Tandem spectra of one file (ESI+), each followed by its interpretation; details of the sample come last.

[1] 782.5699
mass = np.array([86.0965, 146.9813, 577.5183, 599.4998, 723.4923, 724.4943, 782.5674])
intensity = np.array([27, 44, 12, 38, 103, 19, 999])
label = ["C5H12N+", "C2H5NaO4P+", "", "", "C39H73NaO8P+", "", "precursor"]
Tentative composition C42H82NNaO8P+. Likely class: Glycerophospholipids. Estimated probability 0.85.

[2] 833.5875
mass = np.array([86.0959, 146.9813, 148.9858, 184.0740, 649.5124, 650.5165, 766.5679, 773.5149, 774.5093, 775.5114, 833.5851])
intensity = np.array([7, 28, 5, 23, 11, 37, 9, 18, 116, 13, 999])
Tentative composition C46H84NNaO8P+. The selected precursor is its M+1 isotope peak.

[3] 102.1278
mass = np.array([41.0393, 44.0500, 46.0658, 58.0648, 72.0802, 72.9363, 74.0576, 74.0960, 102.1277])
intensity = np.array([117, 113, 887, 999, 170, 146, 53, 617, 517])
label = ["C3H5+", "C2H6N+", "C2H8N+", "C3H8N+", "C4H10N+", "", "", "C4H12N+", "precursor"]
[M+H]+ of C6H15N, probably Triethylamine, CCN(CC)CC. Likely class: Organonitrogen compounds. Estimated probability 0.80.
Chance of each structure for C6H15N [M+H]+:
80% Triethylamine, CCN(CC)CC
20% something else

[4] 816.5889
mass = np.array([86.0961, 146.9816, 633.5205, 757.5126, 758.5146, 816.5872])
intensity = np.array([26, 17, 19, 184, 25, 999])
label = ["C5H12N+", "C2H5NaO4P+", "", "C43H75NaO7P+", "", "precursor"]
Likely the lipid PC O-38:5 (C46H84NO7P, [M+Na]+). Another ion of the same compound would help confirm this. Estimated probability 0.87.

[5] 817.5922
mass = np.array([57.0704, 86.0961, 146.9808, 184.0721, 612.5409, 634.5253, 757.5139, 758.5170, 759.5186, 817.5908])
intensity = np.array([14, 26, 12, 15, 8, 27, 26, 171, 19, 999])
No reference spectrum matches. No formula scored well. Losses from the precursor: C3H9N to 758.5170. Low-mass fragments fit 86.0961 C5H12N+, 57.0704 C4H9+.

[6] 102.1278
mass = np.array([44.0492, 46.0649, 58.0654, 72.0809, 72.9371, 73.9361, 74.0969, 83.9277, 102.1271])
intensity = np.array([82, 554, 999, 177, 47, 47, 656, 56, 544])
label = ["C2H6N+", "C2H8N+", "C3H8N+", "C4H10N+", "", "", "C4H12N+", "", "precursor"]
[M+H]+ of C6H15N, probably Triethylamine, CCN(CC)CC. Likely class: Organonitrogen compounds. Estimated probability 0.80.
Chance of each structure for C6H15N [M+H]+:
80% Triethylamine, CCN(CC)CC
20% something else

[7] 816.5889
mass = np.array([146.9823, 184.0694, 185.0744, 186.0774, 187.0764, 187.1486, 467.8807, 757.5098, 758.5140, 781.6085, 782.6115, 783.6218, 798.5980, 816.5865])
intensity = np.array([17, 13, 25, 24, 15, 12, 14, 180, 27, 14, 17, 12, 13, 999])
label = ["C2H5NaO4P+", "", "", "", "", "C14H19+", "", "C43H75NaO7P+", "", "", "", "", "", "precursor"]
Tentative composition C46H84NNaO7P+. Estimated probability 0.60.

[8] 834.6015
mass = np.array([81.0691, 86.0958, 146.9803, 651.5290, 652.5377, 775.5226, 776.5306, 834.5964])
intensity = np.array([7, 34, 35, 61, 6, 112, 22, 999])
label = ["C6H9+", "C5H12N+", "", "", "", "C43H77NaO8P+", "C43H78NaO8P+•", "precursor"]
Tentative composition C46H86NNaO8P+. Likely class: Glycerophospholipids. Estimated probability 0.65.

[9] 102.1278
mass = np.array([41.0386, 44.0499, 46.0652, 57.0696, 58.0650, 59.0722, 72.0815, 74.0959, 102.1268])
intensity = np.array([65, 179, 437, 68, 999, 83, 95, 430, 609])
label = ["C3H5+", "C2H6N+", "C2H8N+", "C4H9+", "C3H8N+", "", "C4H10N+", "C4H12N+", "precursor"]
[M+H]+ of C6H15N, probably Triethylamine, CCN(CC)CC. Estimated probability 0.80.
Chance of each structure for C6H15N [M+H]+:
80% Triethylamine, CCN(CC)CC
20% something else

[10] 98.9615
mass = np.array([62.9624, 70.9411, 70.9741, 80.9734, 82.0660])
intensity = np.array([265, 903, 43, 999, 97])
Likely inorganic or metal-containing ion. Estimated probability 0.80.

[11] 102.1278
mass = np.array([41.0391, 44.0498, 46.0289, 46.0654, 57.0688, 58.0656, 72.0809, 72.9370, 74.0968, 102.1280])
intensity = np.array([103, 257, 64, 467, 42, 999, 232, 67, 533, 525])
label = ["C3H5+", "C2H6N+", "", "C2H8N+", "C4H9+", "C3H8N+", "C4H10N+", "", "C4H12N+", "precursor"]
[M+H]+ of C6H15N, probably Triethylamine, CCN(CC)CC. Likely class: Organonitrogen compounds. Estimated probability 0.80.
Chance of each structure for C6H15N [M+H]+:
80% Triethylamine, CCN(CC)CC
20% something else

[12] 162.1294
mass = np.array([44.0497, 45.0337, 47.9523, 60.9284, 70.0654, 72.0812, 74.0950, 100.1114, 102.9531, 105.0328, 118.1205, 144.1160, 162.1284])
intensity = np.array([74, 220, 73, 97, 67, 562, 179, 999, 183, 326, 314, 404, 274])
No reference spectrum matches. No formula scored well. Low-mass fragments fit 100.1114 C6H14N+, 70.0654 C4H8N+, 44.0497 C2H6N+.

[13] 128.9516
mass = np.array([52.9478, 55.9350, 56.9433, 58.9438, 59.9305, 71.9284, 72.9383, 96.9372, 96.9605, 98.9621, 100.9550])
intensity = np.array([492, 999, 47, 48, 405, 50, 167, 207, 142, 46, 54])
Likely inorganic or metal-containing ion. Estimated probability 0.80.

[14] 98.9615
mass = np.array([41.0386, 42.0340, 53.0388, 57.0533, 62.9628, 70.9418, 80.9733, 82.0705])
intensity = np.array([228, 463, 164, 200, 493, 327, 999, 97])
Likely inorganic or metal-containing ion. Estimated probability 0.80.

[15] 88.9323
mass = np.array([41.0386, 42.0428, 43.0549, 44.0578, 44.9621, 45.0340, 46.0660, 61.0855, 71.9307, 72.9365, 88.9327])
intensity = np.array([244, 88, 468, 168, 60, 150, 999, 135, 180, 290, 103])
Reads as iron adduct ion (FeHO2+). Estimated probability 0.97.

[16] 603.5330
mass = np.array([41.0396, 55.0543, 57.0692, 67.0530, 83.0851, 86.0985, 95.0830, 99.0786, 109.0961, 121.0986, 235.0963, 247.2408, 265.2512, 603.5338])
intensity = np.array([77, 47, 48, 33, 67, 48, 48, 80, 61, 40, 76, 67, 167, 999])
Tentative composition C39H71O4+.

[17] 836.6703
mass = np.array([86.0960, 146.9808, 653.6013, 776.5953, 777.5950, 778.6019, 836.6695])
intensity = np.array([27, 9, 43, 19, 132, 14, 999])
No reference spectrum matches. No formula scored well. Losses from the precursor: C3H9N to 777.5950. Low-mass fragments fit 86.0960 C5H12N+.

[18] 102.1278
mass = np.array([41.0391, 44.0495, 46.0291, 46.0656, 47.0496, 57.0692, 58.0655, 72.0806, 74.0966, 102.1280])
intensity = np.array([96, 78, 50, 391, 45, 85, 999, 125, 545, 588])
label = ["C3H5+", "C2H6N+", "", "C2H8N+", "", "C4H9+", "C3H8N+", "C4H10N+", "C4H12N+", "precursor"]
[M+H]+ of C6H15N, probably Triethylamine, CCN(CC)CC. Likely class: Organonitrogen compounds. Estimated probability 0.80.
Chance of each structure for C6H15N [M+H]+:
80% Triethylamine, CCN(CC)CC
20% something else

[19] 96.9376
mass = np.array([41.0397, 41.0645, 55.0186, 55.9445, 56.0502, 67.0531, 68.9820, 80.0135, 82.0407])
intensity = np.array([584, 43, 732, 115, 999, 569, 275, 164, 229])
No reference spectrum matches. No formula scored well.

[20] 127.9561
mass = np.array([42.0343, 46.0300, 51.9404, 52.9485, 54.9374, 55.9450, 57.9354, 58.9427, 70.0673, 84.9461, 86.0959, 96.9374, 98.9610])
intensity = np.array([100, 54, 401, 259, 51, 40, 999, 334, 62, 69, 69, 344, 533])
Likely inorganic or metal-containing ion. Estimated probability 0.80.

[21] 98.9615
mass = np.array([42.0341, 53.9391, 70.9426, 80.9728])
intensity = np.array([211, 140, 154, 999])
Likely inorganic or metal-containing ion. Estimated probability 0.80.

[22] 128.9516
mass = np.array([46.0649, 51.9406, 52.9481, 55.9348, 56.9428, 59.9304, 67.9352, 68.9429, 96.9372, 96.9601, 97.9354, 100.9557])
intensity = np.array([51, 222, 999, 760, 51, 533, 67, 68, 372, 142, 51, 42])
Likely inorganic or metal-containing ion. Estimated probability 0.80.

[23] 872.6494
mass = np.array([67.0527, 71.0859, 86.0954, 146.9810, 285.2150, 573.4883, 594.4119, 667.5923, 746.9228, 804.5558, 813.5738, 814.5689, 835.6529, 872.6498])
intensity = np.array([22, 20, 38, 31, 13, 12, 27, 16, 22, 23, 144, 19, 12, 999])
label = ["", "C5H11+", "C5H12N+", "C2H5NaO4P+", "", "C37H65O4+", "", "", "", "", "C47H83NaO7P+", "C46H82NNaO7P+", "C50H92O7P+", "precursor"]
C50H92NNaO7P+; most likely C50H92NO7P as [M+Na]+. No structure assigned. Likely class: Glycerophospholipids. Estimated probability 0.71.

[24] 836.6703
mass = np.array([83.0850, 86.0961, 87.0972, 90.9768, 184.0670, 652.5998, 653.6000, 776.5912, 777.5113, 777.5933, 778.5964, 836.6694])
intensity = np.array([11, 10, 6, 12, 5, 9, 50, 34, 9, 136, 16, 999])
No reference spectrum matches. No formula scored well. Losses from the precursor: C3H9N to 777.5933. Low-mass fragments fit 86.0961 C5H12N+, 83.0850 C6H11+.

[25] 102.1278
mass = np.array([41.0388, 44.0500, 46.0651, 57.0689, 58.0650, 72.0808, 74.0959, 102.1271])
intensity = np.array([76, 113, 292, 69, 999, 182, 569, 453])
label = ["C3H5+", "C2H6N+", "C2H8N+", "C4H9+", "C3H8N+", "C4H10N+", "C4H12N+", "precursor"]
[M+H]+ of C6H15N, probably Triethylamine, CCN(CC)CC. Likely class: Organonitrogen compounds. Estimated probability 0.80.
Chance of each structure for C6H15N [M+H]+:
80% Triethylamine, CCN(CC)CC
20% something else

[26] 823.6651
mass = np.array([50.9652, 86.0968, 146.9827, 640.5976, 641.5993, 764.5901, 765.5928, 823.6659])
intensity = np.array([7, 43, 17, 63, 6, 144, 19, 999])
label = ["", "C5H12N+", "", "", "", "C43H84NNaO6P+", "", "precursor"]
C46H93N2NaO6P+; most likely C46H93N2O6P as [M+Na]+. No structure assigned. Likely class: Sphingolipids. Estimated probability 0.87.

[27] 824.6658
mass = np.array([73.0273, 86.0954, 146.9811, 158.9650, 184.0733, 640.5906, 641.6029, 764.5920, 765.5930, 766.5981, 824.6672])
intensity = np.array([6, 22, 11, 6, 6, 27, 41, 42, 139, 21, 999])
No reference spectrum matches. No formula scored well. Losses from the precursor: C3H9N to 765.5930. Low-mass fragments fit 86.0954 C5H12N+.

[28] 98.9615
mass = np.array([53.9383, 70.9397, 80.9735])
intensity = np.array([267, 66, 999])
Likely inorganic or metal-containing ion. A better scan would help confirm this. Estimated probability 0.78.

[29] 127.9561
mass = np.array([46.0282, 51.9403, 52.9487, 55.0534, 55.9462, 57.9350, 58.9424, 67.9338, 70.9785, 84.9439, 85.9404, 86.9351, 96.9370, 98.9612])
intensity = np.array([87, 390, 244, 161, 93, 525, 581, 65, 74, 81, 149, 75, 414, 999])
Likely inorganic or metal-containing ion. Estimated probability 0.80.

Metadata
Organism: Homo sapiens
MS platform: 6545 Q-TOF LC/MS
Dataset: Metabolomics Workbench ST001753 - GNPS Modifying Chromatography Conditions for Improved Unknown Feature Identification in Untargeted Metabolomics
